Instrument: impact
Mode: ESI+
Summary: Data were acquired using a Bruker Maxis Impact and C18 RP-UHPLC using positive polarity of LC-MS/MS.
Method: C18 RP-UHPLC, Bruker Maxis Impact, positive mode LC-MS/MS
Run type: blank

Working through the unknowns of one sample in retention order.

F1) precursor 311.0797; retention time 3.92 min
strong (>30%): 108.0435 [C6H6NO+] 156.0098 [C4H4N4OS+•] 156.0755 [C6H10N3O2+ (piece *Nc1cc(OC)nc(OC)n1)]
medium (5-30%): 92.0486 [C6H6N+ (piece *c1ccc(N)cc1)] 141.0523 154.0594 155.0662 157.0794 173.0571 218.0215 [C6H8N3O4S+ (piece *S(=O)(=O)Nc1cc(OC)nc(OC)n1)] 245.1013 [C12H13N4O2+ loss of H2O2S] 311.0804 [precursor]
weak (<5%): 127.0487 [C5H7N2O2+]
Assignment: Likely Sulfadimethoxine, COc1cc(NS(=O)(=O)c2ccc(N)cc2)nc(OC)n1 (C12H14N4O4S, [M+H]+). Likely class: Benzene and substituted derivatives.
Structure candidates for C12H14N4O4S [M+H]+, most likely first: Sulfadimethoxine, COc1cc(NS(=O)(=O)c2ccc(N)cc2)nc(OC)n1 0.79 | sulphamoprine, COc1cc(OC)nc(NS(=O)(=O)c2ccc(N)cc2)n1 0.09 | Sulfadoxine, COc1ncnc(NS(=O)(=O)c2ccc(N)cc2)c1OC 0.05 | something else 0.07

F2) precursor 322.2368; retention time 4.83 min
strong (>30%): 290.2111 [C18H28NO2+ loss of CH4O] 322.2373 [precursor]
medium (5-30%): 179.1256 262.2182 291.2107
weak (<5%): 122.0577 136.0761 [C8H10NO+] 192.1402
Assignment: Ion C19H32NO3+, likely [M+H]+ of C19H31NO3; structure open. A better scan would help confirm this.
Structure candidates for C19H31NO3 [M+H]+, most likely first: Penicolinate D, COC(=O)c1ccc(CCCCCCCCCCC(C)O)cn1 0.09 | CCCCCCCCC1CCC(O)c2[nH]c(C)c(OC)c(=O)c21 0.03 | something else 0.88

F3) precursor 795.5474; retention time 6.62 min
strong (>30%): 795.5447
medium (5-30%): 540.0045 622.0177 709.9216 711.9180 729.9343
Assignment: Best ion formula, uncertain: C39H80NaO14+. Another ion of the same compound would help confirm this.

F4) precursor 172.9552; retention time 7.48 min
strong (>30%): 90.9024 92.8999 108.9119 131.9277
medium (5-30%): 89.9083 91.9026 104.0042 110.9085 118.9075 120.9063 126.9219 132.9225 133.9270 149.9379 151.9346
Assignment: Likely inorganic or metal-containing ion.

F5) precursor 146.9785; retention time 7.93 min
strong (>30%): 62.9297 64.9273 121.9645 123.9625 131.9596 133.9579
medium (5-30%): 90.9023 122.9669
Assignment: Likely inorganic or metal-containing ion.

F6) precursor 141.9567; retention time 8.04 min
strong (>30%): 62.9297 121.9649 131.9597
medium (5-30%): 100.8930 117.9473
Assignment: Likely inorganic or metal-containing ion.

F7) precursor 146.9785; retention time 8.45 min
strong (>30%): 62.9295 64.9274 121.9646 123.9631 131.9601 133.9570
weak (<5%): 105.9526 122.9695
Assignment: Likely inorganic or metal-containing ion.

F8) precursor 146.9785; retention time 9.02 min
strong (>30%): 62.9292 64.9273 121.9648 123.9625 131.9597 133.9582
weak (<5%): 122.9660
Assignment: Likely inorganic or metal-containing ion.

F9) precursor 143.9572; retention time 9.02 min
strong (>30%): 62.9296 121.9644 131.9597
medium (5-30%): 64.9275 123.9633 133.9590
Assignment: Likely inorganic or metal-containing ion.

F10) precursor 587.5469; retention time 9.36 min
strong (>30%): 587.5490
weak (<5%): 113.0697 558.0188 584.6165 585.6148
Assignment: Composition C36H72N2NaO2+; not identified further. Another ion of the same compound would help confirm this.

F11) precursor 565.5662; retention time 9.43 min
strong (>30%): 282.2787 [C18H36NO+] 310.3091 [C20H40NO+]
medium (5-30%): 281.2936 [C18H37N2+] 283.2806 299.3062 [C18H39N2O+] 309.3271 [C20H41N2+] 311.3127 327.3359 [C20H43N2O+] 328.3399 565.5695 [precursor]
Assignment: Likely N-[2-(hexadecanoylamino)ethyl]octadecanamide, CCCCCCCCCCCCCCCCCC(=O)NCCNC(=O)CCCCCCCCCCCCCCC or a close isomer (C36H72N2O2, [M+H]+).
Structure candidates for C36H72N2O2 [M+H]+, most likely first: N-[2-(hexadecanoylamino)ethyl]octadecanamide, CCCCCCCCCCCCCCCCCC(=O)NCCNC(=O)CCCCCCCCCCCCCCC 0.73 | something else 0.27

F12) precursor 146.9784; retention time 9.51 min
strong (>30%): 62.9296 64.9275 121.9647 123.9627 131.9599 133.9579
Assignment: Likely inorganic or metal-containing ion.

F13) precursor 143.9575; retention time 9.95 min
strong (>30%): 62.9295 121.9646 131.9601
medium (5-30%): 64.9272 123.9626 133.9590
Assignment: Likely inorganic or metal-containing ion.

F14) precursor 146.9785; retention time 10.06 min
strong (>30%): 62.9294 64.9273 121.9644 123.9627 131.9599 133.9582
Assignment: Likely inorganic or metal-containing ion.

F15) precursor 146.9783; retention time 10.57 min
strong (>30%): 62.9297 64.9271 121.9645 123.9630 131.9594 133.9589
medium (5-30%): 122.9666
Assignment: Likely inorganic or metal-containing ion.

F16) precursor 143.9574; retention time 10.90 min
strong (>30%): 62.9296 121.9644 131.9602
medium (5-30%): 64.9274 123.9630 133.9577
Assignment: Likely inorganic or metal-containing ion.

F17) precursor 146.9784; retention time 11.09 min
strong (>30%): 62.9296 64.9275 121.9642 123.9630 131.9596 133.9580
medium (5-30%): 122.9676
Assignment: Likely inorganic or metal-containing ion.

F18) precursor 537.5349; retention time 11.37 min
strong (>30%): 282.2786 [C18H36NO+]
medium (5-30%): 281.2935 [C18H37N2+] 283.2813 299.3042 [C18H39N2O+]
weak (<5%): 300.3073
Assignment: [M+H]+ of C34H68N2O2; a weak lead is N-[2-(hexadecanoylamino)ethyl]hexadecanamide, CCCCCCCCCCCCCCCC(=O)NCCNC(=O)CCCCCCCCCCCCCCC or something close to it. Likely class: Fatty Acyls.
Structure candidates for C34H68N2O2 [M+H]+, most likely first: N-[2-(hexadecanoylamino)ethyl]hexadecanamide, CCCCCCCCCCCCCCCC(=O)NCCNC(=O)CCCCCCCCCCCCCCC 0.68 | something else 0.32

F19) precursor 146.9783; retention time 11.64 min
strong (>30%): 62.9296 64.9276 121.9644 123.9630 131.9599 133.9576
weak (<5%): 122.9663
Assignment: Likely inorganic or metal-containing ion.

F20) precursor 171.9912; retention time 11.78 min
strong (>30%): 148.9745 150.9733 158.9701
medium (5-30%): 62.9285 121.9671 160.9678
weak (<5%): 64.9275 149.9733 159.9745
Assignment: Likely inorganic or metal-containing ion.

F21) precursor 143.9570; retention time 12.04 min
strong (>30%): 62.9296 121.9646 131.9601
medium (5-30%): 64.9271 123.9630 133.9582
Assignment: Likely inorganic or metal-containing ion.

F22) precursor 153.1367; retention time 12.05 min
strong (>30%): 153.1370 [precursor]
medium (5-30%): 96.0785 125.1062 [C7H13N2+ loss of C2H4]
weak (<5%): 98.0824 111.0911 [C6H11N2+ loss of C3H6]
Assignment: Best ion formula, uncertain: C9H17N2+.

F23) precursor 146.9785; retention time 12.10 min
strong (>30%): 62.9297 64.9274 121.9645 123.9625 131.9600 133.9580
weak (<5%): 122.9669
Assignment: Likely inorganic or metal-containing ion.

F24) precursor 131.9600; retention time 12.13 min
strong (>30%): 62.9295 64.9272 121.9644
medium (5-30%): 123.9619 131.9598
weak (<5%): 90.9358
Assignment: Likely inorganic or metal-containing ion.

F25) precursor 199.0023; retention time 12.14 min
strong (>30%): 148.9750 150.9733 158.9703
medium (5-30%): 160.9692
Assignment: Likely inorganic or metal-containing ion.
